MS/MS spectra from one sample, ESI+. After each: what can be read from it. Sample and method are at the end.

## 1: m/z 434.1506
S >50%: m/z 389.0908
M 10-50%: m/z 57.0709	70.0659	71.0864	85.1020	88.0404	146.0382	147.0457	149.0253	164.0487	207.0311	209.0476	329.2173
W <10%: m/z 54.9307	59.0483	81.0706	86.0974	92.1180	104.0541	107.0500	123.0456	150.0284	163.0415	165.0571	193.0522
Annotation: Neutral losses: C2H7N to 389.0908. Low-mass fragments fit 85.1020 C6H13+, 81.0706 C6H9+, 70.0659 C4H8N+. No formula scored well. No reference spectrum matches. Retention 261 s.

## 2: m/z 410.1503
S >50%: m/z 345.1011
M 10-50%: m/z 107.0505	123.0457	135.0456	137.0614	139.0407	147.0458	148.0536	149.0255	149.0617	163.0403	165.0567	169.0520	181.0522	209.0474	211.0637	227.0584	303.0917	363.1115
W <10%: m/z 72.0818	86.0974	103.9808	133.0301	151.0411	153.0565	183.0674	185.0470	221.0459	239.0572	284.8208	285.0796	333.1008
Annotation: No formula scored well. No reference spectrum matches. Retention 253 s.

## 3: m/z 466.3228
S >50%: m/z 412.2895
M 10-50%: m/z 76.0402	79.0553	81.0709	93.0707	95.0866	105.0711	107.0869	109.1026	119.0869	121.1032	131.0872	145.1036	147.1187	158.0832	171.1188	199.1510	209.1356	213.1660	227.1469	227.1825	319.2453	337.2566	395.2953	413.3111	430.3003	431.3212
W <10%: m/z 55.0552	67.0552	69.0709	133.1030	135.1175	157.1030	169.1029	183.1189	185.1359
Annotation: Neutral losses: 2 H2O to 430.3003, 3 H2O to 412.2895. Low-mass fragments fit 135.1175 C10H15+, 93.0707 C7H9+, 76.0402 C2H6NO2+. No formula scored well. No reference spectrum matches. Retention 344 s.

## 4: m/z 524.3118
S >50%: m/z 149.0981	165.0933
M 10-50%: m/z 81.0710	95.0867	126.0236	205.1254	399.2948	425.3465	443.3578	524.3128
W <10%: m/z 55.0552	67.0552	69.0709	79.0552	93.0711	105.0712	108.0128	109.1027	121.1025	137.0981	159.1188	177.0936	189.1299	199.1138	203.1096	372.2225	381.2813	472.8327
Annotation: Ion formula probably C26H48NNaO6P+. This ion alone may not settle the call. Some main peaks are unassigned, so the spectrum may be mixed. Retention 444 s.

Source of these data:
Sample origin: Mus musculus
Acquired on: Q Exactive
Title: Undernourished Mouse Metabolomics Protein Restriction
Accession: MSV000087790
